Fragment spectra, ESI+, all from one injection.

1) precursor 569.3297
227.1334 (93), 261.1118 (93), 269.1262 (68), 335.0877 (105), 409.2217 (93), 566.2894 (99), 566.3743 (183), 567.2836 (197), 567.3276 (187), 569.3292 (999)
Tentative composition C30H49O10+. A better scan would help confirm this. Retention time: 233 s.

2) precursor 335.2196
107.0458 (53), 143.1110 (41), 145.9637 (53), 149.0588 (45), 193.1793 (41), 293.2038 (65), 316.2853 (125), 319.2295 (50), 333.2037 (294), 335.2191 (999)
Tentative composition C18H32NaO4+. A better scan would help confirm this. Retention time: 234 s.

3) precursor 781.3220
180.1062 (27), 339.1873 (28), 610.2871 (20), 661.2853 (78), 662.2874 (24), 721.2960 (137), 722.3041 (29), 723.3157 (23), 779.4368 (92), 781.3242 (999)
Tentative composition C36H54NaO17+. A better scan would help confirm this. Estimated probability 0.79. Retention time: 234 s.
Fragment ions: 721.2960 C34H50NaO15+ loss of C2H4O2 | 781.3242 C36H54NaO17+ precursor

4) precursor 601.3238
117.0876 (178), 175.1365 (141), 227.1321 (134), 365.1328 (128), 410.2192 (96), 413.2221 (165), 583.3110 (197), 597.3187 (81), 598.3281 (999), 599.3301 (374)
Tentative composition C34H46N2NaO6+. Another ion of the same compound would help confirm this. Much of the strong signal is not assigned to this ion. Retention time: 235 s.

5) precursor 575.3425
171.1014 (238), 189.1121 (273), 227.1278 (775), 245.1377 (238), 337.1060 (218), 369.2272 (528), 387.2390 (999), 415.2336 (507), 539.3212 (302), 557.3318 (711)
Tentative composition C29H51O11+. Retention time: 236 s.
Fragment ions: 171.1014 C9H15O3+ | 189.1121 C9H17O4+ | 227.1278 C12H19O4+ | 245.1377 C12H21O5+ | 369.2272 C20H33O6+ | 387.2390 C20H35O7+ | 415.2336 C21H35O8+ | 539.3212 C29H47O9+ loss of 2 H2O | 557.3318 C29H49O10+ loss of H2O

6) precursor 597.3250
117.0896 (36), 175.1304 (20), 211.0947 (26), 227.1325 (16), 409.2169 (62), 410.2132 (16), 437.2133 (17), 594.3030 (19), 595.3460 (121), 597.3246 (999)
Ion formula C29H50NaO11+; adduct and structure open. A better scan would help confirm this. Estimated probability 0.96. Retention time: 236 s.
Fragment ions: 117.0896 C6H13O2+ | 175.1304 C9H19O3+ | 437.2133 C21H34NaO8+ | 597.3246 C29H50NaO11+ precursor

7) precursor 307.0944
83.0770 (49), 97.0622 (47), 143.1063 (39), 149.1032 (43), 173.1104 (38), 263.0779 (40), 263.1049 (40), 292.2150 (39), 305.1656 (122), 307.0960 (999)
Precursor loses CO2 to 263.1049. No confident formula. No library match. Retention time: 237 s.

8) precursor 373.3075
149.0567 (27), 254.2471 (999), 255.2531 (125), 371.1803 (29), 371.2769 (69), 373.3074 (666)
Tentatively CCCCCCCCCCCCCC(=O)NCCN(CCO)CC(=O)O or a related isomer (C20H40N2O4, [M+H]+). Estimated probability 0.57. Retention time: 237 s.
Fragment ions: 254.2471 C16H32NO+ | 373.3074 C20H41N2O4+ precursor
Structure candidates for C20H40N2O4 [M+H]+, most likely first: CCCCCCCCCCCCCC(=O)NCCN(CCO)CC(=O)O (57%) | something else (43%)

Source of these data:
Species: Homo sapiens
Acquired on: maXis
Material: skin
Clinical group: healthy
Study: DrugMetabolism
